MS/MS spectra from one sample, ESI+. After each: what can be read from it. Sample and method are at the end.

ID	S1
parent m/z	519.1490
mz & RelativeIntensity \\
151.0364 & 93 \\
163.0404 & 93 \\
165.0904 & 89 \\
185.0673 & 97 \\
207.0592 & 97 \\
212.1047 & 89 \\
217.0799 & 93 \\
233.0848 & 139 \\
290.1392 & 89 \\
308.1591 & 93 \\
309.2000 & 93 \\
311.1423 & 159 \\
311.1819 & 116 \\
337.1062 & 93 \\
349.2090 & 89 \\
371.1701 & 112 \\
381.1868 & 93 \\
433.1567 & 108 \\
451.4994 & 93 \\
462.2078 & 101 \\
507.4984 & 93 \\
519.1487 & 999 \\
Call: Best ion formula, uncertain: C23H28NaO12+. Another ion of the same compound would help confirm this. RT = 3.3 min

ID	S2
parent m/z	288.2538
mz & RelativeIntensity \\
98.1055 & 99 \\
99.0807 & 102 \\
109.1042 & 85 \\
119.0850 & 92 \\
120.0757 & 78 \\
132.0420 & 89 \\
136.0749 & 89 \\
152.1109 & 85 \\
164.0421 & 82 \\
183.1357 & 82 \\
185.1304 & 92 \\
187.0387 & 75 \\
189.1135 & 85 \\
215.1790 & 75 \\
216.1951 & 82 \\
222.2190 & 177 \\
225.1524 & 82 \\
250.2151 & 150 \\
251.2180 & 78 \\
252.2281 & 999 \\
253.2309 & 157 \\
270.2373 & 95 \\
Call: Best ion formula, uncertain: C16H34NO3+. This scan alone may not settle the call. RT = 4.2 min.
Fragment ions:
99.0807 C6H11O+ loss of C10H23NO2
119.0850 C9H11+ loss of C7H23NO3
216.1951 C12H26NO2+ loss of C4H8O
222.2190 C15H28N+ loss of CH6O3
252.2281 C16H30NO+ loss of 2 H2O

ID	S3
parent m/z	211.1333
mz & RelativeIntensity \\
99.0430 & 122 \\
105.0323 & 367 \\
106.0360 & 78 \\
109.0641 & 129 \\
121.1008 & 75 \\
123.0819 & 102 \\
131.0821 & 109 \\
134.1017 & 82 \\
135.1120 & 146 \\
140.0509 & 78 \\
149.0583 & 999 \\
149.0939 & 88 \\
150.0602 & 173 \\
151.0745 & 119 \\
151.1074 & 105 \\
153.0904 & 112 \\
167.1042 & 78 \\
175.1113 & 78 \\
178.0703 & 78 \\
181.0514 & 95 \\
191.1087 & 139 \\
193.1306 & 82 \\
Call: Best ion formula, uncertain: C12H19O3+. RT = 3.2 min.
Fragment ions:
99.0430 C5H7O2+ loss of C7H12O
105.0323 C7H5O+ loss of C5H14O2
109.0641 C7H9O+ loss of C5H10O2
121.1008 C9H13+ loss of C3H6O3
149.0583 C9H9O2+ loss of C3H10O
149.0939 C10H13O+ loss of C2H6O2
151.0745 C9H11O2+ loss of C3H8O
153.0904 C9H13O2+ loss of C3H6O
167.1042 C10H15O2+ loss of C2H4O
175.1113 C12H15O+ loss of 2 H2O

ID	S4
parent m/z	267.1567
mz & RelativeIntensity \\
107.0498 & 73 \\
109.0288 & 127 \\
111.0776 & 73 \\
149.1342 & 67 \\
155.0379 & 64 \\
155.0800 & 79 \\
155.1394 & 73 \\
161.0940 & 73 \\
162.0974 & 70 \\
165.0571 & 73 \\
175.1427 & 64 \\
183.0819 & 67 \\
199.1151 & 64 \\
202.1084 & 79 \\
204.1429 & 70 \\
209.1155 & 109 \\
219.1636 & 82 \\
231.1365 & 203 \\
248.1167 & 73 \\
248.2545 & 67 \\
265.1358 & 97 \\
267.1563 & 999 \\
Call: Best ion formula, uncertain: C15H23O4+. This scan alone may not settle the call. RT = 4.2 min

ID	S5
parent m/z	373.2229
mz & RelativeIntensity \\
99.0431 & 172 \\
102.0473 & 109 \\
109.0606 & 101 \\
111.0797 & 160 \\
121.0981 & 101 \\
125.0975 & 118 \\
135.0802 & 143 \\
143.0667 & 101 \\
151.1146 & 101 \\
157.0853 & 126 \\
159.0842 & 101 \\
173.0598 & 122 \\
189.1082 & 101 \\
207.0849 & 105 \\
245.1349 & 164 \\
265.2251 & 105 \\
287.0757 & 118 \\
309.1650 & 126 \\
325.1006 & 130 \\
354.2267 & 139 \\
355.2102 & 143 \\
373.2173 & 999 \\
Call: Ion formula C19H33O7+; adduct and structure open. Another ion of the same compound would help confirm this. RT = 3.9 min

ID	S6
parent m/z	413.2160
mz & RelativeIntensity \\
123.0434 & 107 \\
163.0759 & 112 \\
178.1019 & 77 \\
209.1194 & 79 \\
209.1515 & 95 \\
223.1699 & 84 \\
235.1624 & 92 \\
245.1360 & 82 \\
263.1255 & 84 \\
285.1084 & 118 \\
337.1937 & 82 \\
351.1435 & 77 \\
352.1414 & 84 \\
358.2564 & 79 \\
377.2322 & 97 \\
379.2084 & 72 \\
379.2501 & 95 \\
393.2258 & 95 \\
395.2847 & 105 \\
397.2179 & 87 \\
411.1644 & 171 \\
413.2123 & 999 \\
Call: Ion formula C19H34NaO8+; adduct and structure open. Another ion of the same compound would help confirm this. RT = 3.9 min

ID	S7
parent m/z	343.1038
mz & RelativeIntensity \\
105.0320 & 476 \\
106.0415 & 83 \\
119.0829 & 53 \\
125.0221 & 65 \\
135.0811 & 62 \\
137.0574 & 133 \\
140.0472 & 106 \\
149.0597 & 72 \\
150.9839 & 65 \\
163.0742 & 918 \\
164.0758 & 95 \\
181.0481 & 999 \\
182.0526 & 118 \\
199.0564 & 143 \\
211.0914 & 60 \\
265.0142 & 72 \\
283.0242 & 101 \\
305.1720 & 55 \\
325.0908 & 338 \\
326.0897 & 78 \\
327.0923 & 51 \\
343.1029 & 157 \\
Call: Ion C15H19O9+, likely [M+H-H2O]+ of C15H20O10; structure open. This scan alone may not settle the call. RT = 3.2 min.
Possible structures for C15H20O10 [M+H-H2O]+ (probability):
COc1cc(C(=O)OCC2OC(O)C(O)C(O)C2O)cc(OC)c1O (0.25)
Benzoic acid + 1O, 2MeO, O-Hex, COc1cc(C(=O)OC2OC(CO)C(O)C(O)C2O)cc(OC)c1O (0.07)
Glucosyringic acid, COc1cc(C(=O)O)cc(OC)c1OC1OC(CO)C(O)C(O)C1O (0.06)
not listed (0.62)
Fragment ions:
105.0320 C7H5O+
119.0829 C9H11+
125.0221 C6H5O3+
135.0811 C9H11O+
137.0574 C8H9O2+
149.0597 C9H9O2+ loss of C6H10O7
163.0742 C10H11O2+ loss of C5H8O7
181.0481 C9H9O4+ loss of C6H10O5
199.0564 C9H11O5+ loss of C6H8O4
325.0908 C15H17O8+ loss of H2O
343.1029 C15H19O9+ precursor

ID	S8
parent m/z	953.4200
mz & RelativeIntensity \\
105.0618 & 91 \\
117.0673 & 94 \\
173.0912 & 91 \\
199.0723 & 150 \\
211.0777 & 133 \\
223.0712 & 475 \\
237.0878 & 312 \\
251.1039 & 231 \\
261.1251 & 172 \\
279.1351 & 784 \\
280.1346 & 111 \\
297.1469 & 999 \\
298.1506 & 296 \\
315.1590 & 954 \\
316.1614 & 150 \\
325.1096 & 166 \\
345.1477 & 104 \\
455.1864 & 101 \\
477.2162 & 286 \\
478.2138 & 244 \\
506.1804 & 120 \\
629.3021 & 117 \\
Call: Best ion formula, uncertain: C50H65O18+. RT = 3.3 min.
Possible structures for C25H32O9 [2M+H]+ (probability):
OCC1OC(OC2CCc3ccc(O)c(c3)-c3cc(ccc3O)CCC(O)C2)C(O)C(O)C1O (0.24)
not listed (0.76)
Fragment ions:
117.0673 C9H9+
199.0723 C13H11O2+
211.0777 C7H15O7+
223.0712 C15H11O2+
237.0878 C16H13O2+
251.1039 C17H15O2+
261.1251 C19H17O+
279.1351 C19H19O2+
297.1469 C19H21O3+
325.1096 C12H21O10+
629.3021 C38H45O8+

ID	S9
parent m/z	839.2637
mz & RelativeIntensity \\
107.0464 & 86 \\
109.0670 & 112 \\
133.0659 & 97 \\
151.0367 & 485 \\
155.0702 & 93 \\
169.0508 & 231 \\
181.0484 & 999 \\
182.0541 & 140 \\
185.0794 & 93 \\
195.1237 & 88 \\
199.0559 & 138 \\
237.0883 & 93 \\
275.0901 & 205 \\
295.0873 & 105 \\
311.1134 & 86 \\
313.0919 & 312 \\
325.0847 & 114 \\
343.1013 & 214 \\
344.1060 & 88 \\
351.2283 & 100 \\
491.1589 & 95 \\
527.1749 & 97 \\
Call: Ion C38H47O21+, likely [M+H]+ of C38H46O21; structure open. Class: Tannins. RT = 3.2 min.
Fragment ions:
107.0464 C7H7O+
151.0367 C8H7O3+
155.0702 C8H11O3+
181.0484 C9H9O4+
185.0794 C9H13O4+
237.0883 C16H13O2+
275.0901 C15H15O5+
311.1134 C15H19O7+
313.0919 C14H17O8+
325.0847 C22H13O3+
343.1013 C15H19O9+
351.2283 C24H31O2+
491.1589 C17H31O16+

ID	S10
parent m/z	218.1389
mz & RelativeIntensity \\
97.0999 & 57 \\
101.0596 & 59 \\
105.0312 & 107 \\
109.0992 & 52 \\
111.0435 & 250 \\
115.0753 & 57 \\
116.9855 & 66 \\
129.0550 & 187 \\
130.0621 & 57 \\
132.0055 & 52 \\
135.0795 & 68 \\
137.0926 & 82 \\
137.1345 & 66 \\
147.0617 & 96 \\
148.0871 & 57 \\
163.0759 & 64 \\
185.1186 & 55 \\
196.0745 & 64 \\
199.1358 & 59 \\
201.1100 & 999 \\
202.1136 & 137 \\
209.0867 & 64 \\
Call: Best ion formula, uncertain: C10H20NO4+. RT = 3.4 min.
Fragment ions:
97.0999 C7H13+ loss of C3H7NO4
101.0596 C5H9O2+ loss of C5H11NO2
105.0312 C7H5O+ loss of C3H15NO3
109.0992 C8H13+ loss of C2H7NO4
111.0435 C6H7O2+ loss of C4H13NO2
115.0753 C6H11O2+ loss of C4H9NO2
129.0550 C6H9O3+ loss of C4H11NO
135.0795 C9H11O+ loss of CH9NO3
201.1100 C10H17O4+ loss of NH3

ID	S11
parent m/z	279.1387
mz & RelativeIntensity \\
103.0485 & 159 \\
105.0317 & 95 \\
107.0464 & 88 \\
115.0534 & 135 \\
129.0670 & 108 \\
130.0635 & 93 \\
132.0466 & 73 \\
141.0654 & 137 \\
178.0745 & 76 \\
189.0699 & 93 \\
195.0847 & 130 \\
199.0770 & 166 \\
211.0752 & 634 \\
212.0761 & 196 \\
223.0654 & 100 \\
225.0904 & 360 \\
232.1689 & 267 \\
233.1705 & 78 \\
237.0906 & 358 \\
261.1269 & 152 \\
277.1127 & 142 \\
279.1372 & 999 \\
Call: Best ion formula, uncertain: C19H19O2+. RT = 3.4 min

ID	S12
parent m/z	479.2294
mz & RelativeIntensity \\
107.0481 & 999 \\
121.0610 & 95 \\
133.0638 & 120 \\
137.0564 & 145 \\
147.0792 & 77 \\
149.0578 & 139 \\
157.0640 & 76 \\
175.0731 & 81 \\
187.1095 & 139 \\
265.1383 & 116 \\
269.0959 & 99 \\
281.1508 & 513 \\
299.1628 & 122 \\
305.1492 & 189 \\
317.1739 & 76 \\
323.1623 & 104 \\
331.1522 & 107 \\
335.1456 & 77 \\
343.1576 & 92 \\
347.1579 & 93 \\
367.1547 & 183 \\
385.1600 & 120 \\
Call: Best ion formula, uncertain: C25H35O9+. RT = 3.1 min.
Possible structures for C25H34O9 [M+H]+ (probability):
OCC1OC(OC(CCc2ccc(O)cc2)CC(O)CCc2ccc(O)cc2)C(O)C(O)C1O (0.37)
OCC1OC(OC(CCCCc2ccc(O)c(O)c2)CCc2ccc(O)cc2)C(O)C(O)C1O (0.03)
OCC1OC(OC(CCc2ccc(O)cc2)C(O)CCCc2ccc(O)cc2)C(O)C(O)C1O (0.03)
not listed (0.57)
Fragment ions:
107.0481 C7H7O+
133.0638 C9H9O+
147.0792 C10H11O+
149.0578 C9H9O2+
157.0640 C11H9O+
175.0731 C11H11O2+
187.1095 C13H15O+
265.1383 C15H21O4+
281.1508 C19H21O2+ loss of C6H14O7
299.1628 C19H23O3+ loss of C6H12O6
317.1739 C19H25O4+ loss of C6H10O5
331.1522 C19H23O5+ loss of C6H12O4
335.1456 C18H23O6+ loss of C7H12O3
347.1579 C23H23O3+ loss of C2H12O6
367.1547 C22H23O5+ loss of C3H12O4
385.1600 C22H25O6+ loss of C3H10O3

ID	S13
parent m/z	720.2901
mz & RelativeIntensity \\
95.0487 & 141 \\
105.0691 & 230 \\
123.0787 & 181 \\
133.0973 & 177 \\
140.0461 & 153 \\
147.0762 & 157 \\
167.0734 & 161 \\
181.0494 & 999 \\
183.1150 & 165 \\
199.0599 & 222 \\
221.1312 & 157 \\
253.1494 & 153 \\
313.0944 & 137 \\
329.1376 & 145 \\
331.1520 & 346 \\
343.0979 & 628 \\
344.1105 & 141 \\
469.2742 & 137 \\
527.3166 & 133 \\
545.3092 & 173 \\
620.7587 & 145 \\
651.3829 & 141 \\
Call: Best ion formula, uncertain: C35H46NO15+. This scan alone may not settle the call. RT = 3.5 min.
Possible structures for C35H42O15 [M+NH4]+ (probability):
COc1cc(CC2COC(c3ccc(OC4OC(COC(=O)c5cc(OC)c(O)c(OC)c5)C(O)C(O)C4O)c(OC)c3)C2CO)ccc1O (0.12)
COc1cc(C2c3cc(O)c(OC)cc3CC(CO)C2COC2OC(COC(=O)c3cc(OC)c(O)c(OC)c3)C(O)C(O)C2O)ccc1O (0.10)
not listed (0.78)
Fragment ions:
95.0487 C6H7O+
105.0691 C8H9+
123.0787 C8H11O+
181.0494 C9H9O4+
183.1150 C14H15+
199.0599 C9H11O5+
221.1312 C17H17+
331.1520 C19H23O5+
343.0979 C15H19O9+
344.1105 C18H18NO6+

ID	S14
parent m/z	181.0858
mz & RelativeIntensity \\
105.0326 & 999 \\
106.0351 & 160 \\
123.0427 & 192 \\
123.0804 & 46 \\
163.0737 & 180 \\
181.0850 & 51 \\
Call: Best ion formula, uncertain: C8H14NaO3+. RT = 3.4 min

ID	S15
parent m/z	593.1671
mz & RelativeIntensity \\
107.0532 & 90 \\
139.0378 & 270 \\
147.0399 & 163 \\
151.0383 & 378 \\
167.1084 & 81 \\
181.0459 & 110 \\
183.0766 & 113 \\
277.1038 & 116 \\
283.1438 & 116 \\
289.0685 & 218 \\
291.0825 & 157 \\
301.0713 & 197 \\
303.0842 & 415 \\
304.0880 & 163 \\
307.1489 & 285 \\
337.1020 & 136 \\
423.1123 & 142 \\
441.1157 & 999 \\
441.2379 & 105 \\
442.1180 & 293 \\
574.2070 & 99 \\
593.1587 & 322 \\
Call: Best ion formula, uncertain: C31H29O12+. RT = 3.1 min.
Possible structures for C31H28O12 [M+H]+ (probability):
8,8'-Methylenebiscatechin, Oc1ccc(C2Oc3c(Cc4c(O)cc(O)c5c4OC(c4ccc(O)c(O)c4)C(O)C5)c(O)cc(O)c3CC2O)cc1O (0.44)
not listed (0.56)
Fragment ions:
139.0378 C7H7O3+
151.0383 C8H7O3+
181.0459 C9H9O4+
277.1038 C15H17O5+
283.1438 C22H19+
289.0685 C15H13O6+
291.0825 C15H15O6+
303.0842 C16H15O6+
337.1020 C20H17O5+
441.1157 C23H21O9+ loss of C8H8O3
593.1587 C31H29O12+ precursor

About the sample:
Sample origin: Homo sapiens
Mass spectrometer: maXis
Preparation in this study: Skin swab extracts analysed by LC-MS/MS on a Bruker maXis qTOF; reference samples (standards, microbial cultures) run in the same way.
Material: skin swab
Project: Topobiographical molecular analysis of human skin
